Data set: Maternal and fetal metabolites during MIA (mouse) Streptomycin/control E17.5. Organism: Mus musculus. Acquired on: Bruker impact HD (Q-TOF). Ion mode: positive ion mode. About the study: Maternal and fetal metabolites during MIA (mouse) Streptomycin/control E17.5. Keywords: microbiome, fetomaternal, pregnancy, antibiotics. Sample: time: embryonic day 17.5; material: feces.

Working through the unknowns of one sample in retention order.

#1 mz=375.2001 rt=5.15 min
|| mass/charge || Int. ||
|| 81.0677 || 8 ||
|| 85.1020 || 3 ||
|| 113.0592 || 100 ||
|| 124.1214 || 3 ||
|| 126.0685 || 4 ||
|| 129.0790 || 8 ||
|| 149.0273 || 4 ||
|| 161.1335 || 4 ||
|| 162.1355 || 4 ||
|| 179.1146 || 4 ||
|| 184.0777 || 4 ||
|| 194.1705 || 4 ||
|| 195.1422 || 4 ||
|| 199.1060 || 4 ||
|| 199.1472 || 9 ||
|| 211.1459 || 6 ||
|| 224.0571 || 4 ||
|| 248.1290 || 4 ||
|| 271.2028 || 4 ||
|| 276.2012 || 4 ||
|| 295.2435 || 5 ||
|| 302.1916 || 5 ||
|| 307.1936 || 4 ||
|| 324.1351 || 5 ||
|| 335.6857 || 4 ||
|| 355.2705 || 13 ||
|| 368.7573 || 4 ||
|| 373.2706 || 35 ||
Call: Best ion formula, uncertain: C18H31O8+. Another ion of the same compound would help confirm this.

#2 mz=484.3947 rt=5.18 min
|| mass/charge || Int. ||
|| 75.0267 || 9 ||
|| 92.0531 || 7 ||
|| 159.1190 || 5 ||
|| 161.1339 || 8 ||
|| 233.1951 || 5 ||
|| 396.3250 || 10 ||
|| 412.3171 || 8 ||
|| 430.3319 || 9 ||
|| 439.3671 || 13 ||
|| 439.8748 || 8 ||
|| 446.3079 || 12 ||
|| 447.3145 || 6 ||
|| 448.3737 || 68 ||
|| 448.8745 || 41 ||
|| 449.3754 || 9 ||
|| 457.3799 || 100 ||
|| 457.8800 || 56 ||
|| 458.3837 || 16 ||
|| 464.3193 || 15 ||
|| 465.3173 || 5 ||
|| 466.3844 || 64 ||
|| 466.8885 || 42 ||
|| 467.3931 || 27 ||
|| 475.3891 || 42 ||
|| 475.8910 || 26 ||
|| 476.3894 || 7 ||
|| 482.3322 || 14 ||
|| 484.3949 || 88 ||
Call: Precursor loses H2O to 466.3844, 2 H2O to 448.3737.

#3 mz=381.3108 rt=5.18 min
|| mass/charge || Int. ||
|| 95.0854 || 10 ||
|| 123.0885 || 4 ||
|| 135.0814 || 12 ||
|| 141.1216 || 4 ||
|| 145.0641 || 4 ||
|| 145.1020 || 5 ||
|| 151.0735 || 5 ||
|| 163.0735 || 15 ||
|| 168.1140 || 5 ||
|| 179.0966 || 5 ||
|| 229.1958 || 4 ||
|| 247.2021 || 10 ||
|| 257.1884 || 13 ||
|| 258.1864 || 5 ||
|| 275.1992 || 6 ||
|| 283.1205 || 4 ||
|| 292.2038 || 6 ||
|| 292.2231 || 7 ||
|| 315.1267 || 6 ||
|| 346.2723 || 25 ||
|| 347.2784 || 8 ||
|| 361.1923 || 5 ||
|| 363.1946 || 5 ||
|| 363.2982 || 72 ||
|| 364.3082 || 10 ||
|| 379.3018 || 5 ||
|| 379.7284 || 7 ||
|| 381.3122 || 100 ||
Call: Precursor loses H2O + NH3 to 346.2723. Peaks explained: 363.2982 C22H39N2O2+, 346.2723 C22H36NO2+, 145.0641 C10H9O+, 95.0854 C7H11+. Best ion formula, uncertain: C22H41N2O3+.

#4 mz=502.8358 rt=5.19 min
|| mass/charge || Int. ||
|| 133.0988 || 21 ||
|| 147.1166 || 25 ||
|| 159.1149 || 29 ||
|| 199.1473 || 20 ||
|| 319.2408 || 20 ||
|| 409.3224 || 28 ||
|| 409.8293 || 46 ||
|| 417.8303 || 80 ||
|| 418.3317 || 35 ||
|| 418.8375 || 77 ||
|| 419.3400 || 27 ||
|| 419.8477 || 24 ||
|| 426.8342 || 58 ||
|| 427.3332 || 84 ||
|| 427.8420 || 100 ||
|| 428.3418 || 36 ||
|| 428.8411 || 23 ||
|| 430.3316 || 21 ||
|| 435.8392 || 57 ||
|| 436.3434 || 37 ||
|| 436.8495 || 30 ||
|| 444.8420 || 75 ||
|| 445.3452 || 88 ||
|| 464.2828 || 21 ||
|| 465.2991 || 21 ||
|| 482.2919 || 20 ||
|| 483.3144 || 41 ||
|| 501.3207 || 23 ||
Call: Small ions: 147.1166 C11H15+.

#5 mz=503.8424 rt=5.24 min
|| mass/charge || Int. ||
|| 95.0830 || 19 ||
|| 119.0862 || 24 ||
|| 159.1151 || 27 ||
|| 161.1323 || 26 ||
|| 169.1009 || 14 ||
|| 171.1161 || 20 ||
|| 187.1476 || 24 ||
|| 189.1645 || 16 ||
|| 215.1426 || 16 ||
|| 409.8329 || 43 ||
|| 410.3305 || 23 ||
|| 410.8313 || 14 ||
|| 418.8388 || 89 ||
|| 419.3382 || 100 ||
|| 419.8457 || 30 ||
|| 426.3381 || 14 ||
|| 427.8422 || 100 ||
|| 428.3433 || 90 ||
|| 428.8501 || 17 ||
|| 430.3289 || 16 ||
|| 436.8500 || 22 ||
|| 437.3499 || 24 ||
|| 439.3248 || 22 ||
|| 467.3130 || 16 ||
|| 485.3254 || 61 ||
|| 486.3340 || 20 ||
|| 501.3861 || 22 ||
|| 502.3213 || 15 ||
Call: Small ions: 171.1161 C13H15+, 169.1009 C13H13+, 161.1323 C12H17+.

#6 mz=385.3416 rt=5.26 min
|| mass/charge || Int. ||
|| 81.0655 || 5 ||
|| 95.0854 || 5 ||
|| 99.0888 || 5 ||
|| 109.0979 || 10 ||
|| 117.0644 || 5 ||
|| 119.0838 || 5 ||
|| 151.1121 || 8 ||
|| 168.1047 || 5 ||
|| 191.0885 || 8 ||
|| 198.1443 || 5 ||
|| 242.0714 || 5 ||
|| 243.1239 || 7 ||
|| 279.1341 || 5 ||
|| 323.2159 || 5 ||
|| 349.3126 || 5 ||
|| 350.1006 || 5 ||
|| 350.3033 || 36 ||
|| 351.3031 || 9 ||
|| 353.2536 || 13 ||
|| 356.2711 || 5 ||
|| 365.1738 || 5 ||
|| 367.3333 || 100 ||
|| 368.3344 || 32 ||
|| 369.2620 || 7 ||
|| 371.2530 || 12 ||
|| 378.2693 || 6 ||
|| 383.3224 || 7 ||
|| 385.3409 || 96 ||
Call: Precursor loses H2O + NH3 to 350.3033. Fragment formulas: 350.3033 C22H40NO2+, 151.1121 C10H15O+, 95.0854 C7H11+. Best ion formula, uncertain: C22H45N2O3+.

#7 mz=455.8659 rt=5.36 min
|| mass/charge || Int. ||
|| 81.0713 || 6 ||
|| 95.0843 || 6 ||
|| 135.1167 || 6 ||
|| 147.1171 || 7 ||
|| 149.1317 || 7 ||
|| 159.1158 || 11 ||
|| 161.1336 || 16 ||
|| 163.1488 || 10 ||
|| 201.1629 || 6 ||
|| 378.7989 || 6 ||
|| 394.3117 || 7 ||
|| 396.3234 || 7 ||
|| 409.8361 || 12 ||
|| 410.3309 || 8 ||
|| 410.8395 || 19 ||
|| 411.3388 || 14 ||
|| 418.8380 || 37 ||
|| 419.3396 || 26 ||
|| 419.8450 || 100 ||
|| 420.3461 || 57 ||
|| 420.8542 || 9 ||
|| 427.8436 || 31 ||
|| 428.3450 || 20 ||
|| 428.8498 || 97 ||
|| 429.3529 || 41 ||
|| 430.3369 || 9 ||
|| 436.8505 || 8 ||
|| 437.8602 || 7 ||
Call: Precursor loses 2 H2O to 419.8450. Small ions: 159.1158 C12H15+, 149.1317 C11H17+, 147.1171 C11H15+, 135.1167 C10H15+.

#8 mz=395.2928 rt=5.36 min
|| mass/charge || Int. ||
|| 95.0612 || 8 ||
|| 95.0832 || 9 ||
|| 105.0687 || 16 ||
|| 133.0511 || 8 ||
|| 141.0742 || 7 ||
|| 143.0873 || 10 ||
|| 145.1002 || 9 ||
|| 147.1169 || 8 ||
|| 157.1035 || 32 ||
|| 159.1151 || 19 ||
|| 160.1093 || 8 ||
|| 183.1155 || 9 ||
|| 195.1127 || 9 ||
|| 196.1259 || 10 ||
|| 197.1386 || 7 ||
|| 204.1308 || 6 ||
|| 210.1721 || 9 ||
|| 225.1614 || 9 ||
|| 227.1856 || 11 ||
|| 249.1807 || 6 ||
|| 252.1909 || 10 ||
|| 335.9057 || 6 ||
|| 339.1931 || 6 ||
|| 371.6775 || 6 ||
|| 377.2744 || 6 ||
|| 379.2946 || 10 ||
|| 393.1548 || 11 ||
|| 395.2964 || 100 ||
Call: Small ions: 147.1169 C11H15+, 145.1002 C11H13+.

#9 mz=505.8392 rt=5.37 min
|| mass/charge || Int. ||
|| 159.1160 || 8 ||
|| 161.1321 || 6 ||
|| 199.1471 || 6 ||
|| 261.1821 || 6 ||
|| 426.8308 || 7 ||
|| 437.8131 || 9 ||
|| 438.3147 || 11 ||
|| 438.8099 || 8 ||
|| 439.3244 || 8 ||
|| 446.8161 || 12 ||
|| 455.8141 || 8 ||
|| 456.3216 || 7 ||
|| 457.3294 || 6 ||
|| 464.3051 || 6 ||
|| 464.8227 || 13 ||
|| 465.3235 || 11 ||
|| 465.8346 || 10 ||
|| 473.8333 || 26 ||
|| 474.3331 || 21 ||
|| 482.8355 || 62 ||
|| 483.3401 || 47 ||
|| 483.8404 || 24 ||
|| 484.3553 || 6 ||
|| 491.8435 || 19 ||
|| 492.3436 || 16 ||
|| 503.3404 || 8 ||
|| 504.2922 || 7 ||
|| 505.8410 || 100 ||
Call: Small ions: 161.1321 C12H17+, 159.1160 C12H15+.

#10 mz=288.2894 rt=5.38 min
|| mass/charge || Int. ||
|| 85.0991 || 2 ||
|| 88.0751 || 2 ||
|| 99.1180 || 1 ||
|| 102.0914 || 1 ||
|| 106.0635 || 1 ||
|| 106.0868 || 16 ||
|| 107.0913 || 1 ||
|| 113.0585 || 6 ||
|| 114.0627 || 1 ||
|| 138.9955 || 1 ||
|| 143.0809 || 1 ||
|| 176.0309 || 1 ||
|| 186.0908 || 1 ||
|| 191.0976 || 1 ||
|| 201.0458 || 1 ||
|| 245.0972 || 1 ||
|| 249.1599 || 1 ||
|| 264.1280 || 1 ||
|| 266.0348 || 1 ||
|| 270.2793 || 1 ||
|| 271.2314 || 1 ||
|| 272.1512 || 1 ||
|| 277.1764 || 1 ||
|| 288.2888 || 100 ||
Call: Fragments: 270.2793 C17H36NO+, 106.0868 C4H12NO2+, 102.0914 C5H12NO+, 88.0751 C4H10NO+. Composition C17H38NO2+; not identified further.
Possible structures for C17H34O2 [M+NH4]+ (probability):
- Methyl hexadecanoate, CCCCCCCCCCCCCCCC(=O)OC, p=0.30
- FA 17:0, CCCCCCCCCCCCCCCCC(=O)O, p=0.07
- other, p=0.63

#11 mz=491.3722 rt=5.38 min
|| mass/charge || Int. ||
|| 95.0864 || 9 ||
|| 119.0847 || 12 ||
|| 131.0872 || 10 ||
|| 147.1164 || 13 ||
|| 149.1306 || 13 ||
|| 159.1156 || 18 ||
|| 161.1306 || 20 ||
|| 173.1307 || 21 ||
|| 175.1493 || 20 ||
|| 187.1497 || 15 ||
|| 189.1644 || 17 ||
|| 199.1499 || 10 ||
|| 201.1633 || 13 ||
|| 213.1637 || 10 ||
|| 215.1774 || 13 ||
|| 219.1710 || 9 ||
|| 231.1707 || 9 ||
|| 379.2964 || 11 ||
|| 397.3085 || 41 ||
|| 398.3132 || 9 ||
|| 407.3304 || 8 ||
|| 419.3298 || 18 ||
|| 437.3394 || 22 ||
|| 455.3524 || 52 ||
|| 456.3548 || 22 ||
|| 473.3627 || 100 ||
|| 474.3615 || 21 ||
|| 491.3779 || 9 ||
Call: Precursor loses 3 H2O to 437.3394. Fragments: 473.3627 C30H49O4+, 455.3524 C30H47O3+, 437.3394 C30H45O2+, 397.3085 C27H41O2+. C30H51O5+; most likely C30H50O5 as [M+H]+. No structure assigned.

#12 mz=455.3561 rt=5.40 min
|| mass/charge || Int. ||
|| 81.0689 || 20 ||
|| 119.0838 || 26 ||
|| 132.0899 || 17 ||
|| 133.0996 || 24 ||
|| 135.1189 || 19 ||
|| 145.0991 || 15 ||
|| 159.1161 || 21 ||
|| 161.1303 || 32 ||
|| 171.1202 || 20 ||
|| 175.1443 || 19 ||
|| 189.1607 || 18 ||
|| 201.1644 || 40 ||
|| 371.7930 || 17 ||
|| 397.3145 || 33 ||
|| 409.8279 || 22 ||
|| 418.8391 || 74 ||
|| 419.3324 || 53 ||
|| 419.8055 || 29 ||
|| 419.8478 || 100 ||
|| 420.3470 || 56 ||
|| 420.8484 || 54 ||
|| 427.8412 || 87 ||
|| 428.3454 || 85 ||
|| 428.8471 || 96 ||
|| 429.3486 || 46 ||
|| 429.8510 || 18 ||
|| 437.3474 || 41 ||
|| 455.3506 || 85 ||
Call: Precursor loses HCN to 428.3454. Small ions: 159.1161 C12H15+.

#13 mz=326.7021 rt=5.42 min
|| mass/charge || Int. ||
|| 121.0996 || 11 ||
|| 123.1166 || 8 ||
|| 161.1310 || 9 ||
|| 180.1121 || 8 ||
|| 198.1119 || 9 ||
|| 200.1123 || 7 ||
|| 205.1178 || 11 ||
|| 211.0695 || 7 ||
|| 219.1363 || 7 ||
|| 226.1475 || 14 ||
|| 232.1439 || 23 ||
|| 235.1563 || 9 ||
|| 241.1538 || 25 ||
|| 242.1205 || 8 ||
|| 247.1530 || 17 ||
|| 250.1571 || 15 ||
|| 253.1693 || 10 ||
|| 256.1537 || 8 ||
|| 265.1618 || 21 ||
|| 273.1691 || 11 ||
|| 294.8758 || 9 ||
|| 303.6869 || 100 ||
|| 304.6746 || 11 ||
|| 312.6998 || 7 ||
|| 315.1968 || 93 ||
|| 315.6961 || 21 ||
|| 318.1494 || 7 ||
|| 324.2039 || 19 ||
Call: Small ions: 123.1166 C9H15+.

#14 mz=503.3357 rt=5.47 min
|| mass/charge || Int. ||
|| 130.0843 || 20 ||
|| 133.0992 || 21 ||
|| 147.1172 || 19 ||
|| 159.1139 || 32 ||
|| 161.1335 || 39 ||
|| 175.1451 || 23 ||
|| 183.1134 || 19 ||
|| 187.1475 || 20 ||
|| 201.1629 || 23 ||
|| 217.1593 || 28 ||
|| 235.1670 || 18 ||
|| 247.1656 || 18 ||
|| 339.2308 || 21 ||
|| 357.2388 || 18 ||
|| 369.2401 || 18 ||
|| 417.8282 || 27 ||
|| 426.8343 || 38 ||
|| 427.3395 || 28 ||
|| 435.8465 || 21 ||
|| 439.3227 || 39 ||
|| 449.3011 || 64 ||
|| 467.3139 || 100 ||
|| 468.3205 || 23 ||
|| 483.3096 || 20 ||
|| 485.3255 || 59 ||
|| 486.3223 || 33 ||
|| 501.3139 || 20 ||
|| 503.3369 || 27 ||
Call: Precursor loses H2O to 485.3255, 2 H2O to 467.3139. Assigned ions: 485.3255 C30H45O5+, 467.3139 C30H43O4+. Composition C30H47O6+; not identified further.

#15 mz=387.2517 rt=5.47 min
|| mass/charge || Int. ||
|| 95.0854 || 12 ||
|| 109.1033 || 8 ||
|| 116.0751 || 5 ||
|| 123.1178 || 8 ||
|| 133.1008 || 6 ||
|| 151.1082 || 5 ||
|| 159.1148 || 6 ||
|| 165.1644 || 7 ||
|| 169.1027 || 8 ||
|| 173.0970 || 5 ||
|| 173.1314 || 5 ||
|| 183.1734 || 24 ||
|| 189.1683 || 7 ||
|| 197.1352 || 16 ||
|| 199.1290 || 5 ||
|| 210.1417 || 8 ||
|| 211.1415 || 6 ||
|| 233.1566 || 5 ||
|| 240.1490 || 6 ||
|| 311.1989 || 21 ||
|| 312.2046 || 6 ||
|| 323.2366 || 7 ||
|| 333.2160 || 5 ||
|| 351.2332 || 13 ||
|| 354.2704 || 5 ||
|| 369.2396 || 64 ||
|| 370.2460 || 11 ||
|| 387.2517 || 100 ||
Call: Precursor loses H2O to 369.2396. Main product ions: 323.2366 C23H31O+, 311.1989 C21H27O2+, 183.1734 C12H23O+, 173.1314 C13H17+, 133.1008 C10H13+, 95.0854 C7H11+. C24H35O4+; most likely C24H34O4 as [M+H]+. No structure assigned.
